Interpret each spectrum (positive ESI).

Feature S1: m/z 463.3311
vs (> 70 %)	351.2442 [C23H31N2O+]
s (30–70 %)	350.2622 [C25H34O+•]
m (10–30 %)	445.4630
w (≤ 10 %)	352.3192, 444.5089, 446.3314, 239.1061, 251.1571
ID: [M+H]+ of C30H42N2O2; a weak lead is 1,4-bis(octylamino)anthracene-9,10-dione, CCCCCCCCNc1ccc(NCCCCCCCC)c2c1C(=O)c1ccccc1C2=O or something close to it. Class: Anthracenes. This scan alone may not settle the call. RT = 52.5 min.
Possible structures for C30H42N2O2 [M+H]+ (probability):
  23% 1,4-bis(octylamino)anthracene-9,10-dione, CCCCCCCCNc1ccc(NCCCCCCCC)c2c1C(=O)c1ccccc1C2=O
  23% 1,4-bis(2-ethylhexylamino)anthracene-9,10-dione, CCCCC(CC)CNc1ccc(NCC(CC)CCCC)c2c1C(=O)c1ccccc1C2=O
  54% none of these

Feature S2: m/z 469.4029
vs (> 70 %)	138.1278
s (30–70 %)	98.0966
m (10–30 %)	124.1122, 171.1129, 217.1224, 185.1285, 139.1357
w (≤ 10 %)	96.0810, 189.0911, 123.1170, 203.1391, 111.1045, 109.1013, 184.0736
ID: Fragments with one fitting formula: 138.1278 C9H16N+, 124.1122 C8H14N+, 98.0966 C6H12N+, 96.0810 C6H10N+. RT = 52.6 min

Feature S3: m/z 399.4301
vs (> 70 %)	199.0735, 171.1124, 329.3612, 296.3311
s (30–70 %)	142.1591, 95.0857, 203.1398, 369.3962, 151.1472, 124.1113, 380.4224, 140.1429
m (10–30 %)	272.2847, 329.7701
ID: Fragments with one fitting formula: 142.1591 C9H20N+, 140.1429 C9H18N+, 95.0857 C7H11+. RT = 52.8 min

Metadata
Organism or sample type: Homo sapiens
MS platform: LTQ Orbitrap Velos
Study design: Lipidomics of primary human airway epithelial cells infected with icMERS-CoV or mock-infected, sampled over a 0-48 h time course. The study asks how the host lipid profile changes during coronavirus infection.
Material: primary human airway epithelial cells
Method: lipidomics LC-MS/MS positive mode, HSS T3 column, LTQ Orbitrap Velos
Treatment: mock infection
Time: 0 h
Study: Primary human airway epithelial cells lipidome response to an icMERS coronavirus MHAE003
